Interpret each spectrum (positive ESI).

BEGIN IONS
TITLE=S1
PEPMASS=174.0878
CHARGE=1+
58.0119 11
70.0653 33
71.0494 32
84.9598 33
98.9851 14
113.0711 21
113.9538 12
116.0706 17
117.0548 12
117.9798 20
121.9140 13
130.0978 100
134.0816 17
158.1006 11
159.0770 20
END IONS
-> Best ion formula, uncertain: C6H12N3O3+. (p = 0.71). It comes off at 1.1 min.
Structure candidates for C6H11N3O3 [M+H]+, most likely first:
  2-oxoarginine, N=C(N)NCCCC(=O)C(=O)O 0.33
  not listed 0.67

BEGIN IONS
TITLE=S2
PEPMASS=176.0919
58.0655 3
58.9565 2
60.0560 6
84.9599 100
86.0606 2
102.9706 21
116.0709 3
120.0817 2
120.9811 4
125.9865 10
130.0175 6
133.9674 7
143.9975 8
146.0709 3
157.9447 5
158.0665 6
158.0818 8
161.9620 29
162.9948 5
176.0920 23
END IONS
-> Best ion formula, uncertain: C7H14NO4+. This scan alone may not settle the call. Much of the strong signal is not assigned to this ion. It comes off at 3.2 min.

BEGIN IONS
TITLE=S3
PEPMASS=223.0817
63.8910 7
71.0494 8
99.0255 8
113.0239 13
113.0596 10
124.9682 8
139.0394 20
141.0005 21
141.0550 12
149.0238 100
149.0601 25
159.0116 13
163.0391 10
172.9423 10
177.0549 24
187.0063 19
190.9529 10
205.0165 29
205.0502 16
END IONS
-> Small ions: 71.0494 C4H7O+. It comes off at 2.3 min.

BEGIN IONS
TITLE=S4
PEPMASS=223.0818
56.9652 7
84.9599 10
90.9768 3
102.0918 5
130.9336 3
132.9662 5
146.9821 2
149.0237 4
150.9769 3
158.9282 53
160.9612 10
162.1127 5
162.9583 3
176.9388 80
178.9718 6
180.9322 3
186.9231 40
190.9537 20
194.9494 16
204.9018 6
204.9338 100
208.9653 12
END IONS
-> Reads as inorganic or metal-containing ion. (p = 0.80). It comes off at 3.1 min.

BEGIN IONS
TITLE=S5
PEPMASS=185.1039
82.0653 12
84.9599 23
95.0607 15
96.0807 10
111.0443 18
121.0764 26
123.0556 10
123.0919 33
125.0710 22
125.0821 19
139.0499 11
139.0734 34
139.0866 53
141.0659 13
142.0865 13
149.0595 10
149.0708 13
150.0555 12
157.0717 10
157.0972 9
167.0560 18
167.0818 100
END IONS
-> Fragment formulas: 125.0821 C5H9N4+, 125.0710 C6H9N2O+. Best ion formula, uncertain: C7H13N4O2+. It comes off at 3.3 min.

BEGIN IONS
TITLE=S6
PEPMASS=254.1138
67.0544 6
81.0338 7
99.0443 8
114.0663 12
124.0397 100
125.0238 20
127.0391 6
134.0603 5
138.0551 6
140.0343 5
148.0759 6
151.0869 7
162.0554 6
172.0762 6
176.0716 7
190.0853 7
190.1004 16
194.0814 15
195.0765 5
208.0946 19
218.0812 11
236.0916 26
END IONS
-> Small ions: 125.0238 C6H5O3+, 124.0397 C6H6NO2+, 114.0663 C4H8N3O+, 99.0443 C5H7O2+, 81.0338 C5H5O+. It comes off at 3.3 min.

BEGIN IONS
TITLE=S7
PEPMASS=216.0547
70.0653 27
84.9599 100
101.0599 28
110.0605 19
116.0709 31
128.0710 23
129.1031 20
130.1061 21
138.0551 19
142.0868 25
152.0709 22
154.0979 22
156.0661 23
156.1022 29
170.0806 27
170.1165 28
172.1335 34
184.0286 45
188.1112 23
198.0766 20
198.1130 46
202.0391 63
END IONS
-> Losses from the precursor: CH4O to 184.0286. Small ions: 152.0709 C8H10NO2+, 138.0551 C7H8NO2+, 128.0710 C6H10NO2+, 101.0599 C5H9O2+, 70.0653 C4H8N+. Commonly read as 70.0653 (proline immonium), though other structures fit. It comes off at 3.3 min.

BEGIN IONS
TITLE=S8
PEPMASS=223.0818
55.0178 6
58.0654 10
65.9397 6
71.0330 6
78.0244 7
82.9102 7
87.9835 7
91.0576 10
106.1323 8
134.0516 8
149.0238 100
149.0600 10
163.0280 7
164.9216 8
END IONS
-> Small ions: 58.0654 C3H8N+, 55.0178 C3H3O+. It comes off at 1.9 min.

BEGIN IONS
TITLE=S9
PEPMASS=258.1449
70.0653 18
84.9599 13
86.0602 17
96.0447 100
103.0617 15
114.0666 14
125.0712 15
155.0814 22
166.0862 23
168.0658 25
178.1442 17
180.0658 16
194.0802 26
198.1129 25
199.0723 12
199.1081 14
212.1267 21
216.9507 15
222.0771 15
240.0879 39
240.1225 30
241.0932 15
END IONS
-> Losses from the precursor: C3H9N to 199.0723. Small ions: 168.0658 C8H10NO3+, 125.0712 C6H9N2O+, 96.0447 C5H6NO+, 86.0602 C4H8NO+, 70.0653 C4H8N+. Commonly read as 70.0653 (proline immonium), though other structures fit. It comes off at 3.3 min.

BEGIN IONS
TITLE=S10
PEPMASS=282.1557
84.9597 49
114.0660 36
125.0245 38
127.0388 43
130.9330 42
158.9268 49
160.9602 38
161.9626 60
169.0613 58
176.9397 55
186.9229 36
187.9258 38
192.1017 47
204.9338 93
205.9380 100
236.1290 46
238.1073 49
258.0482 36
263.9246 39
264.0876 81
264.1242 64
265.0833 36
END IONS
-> Small ions: 169.0613 C7H9N2O3+. It comes off at 3.3 min.

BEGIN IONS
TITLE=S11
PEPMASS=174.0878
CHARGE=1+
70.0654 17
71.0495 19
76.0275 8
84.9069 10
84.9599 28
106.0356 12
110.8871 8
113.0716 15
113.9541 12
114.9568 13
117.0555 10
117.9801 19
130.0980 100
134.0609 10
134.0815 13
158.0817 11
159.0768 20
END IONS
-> Fragment formulas: 130.0980 C5H12N3O+, 113.0716 C5H9N2O+, 71.0495 C4H7O+, 70.0654 C4H8N+. Best ion formula, uncertain: C6H12N3O3+. (p = 0.71). It comes off at 0.7 min.
Structure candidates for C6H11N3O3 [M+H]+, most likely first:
  2-oxoarginine, N=C(N)NCCCC(=O)C(=O)O 0.33
  not listed 0.67

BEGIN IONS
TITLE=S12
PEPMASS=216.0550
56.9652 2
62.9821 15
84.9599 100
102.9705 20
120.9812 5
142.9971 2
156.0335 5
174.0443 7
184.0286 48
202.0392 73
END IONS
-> Probably not a sample metabolite as such: calcium adduct ion, CaC7H14NO4+. (p = 0.68). It comes off at 2.8 min.

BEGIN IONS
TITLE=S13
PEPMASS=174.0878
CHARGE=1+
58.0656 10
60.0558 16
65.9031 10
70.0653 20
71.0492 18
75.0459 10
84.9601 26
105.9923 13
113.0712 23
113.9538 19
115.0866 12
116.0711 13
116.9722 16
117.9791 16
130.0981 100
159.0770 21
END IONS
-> Peaks explained: 130.0981 C5H12N3O+, 113.0712 C5H9N2O+, 71.0492 C4H7O+, 70.0653 C4H8N+. Best ion formula, uncertain: C6H12N3O3+. (p = 0.71). It comes off at 1.8 min.
Structure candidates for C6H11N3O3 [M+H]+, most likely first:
  2-oxoarginine, N=C(N)NCCCC(=O)C(=O)O 0.33
  not listed 0.67

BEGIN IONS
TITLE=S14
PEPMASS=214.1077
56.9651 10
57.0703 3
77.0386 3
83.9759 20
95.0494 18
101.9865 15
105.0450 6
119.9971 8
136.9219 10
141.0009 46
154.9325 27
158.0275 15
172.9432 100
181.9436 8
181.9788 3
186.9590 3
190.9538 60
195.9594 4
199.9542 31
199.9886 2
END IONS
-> Small ions: 105.0450 C6H5N2+, 95.0494 C6H7O+. It comes off at 2.4 min.

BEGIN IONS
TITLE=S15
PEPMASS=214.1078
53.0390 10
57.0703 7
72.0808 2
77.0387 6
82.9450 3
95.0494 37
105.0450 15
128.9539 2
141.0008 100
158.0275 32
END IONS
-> Best ion formula, uncertain: C10H16NO4+. This spectrum alone may not be enough to confirm it. Much of the strong signal is not assigned to this ion. It comes off at 2.9 min.

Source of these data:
Mass spectrometer: Q Exactive
Preparation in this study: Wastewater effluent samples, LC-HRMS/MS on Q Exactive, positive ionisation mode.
Material: wastewater effluent
Method: positive mode LC-MS/MS Q Exactive
Title: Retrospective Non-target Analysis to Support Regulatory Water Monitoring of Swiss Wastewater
Tags: wastewater, wastewater effluent
MassIVE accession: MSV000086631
